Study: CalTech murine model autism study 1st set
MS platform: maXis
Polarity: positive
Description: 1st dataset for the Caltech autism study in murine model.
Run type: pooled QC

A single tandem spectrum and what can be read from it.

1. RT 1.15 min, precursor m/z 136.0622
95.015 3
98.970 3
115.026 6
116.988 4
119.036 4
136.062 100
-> Ion formula probably C5H6N5+.
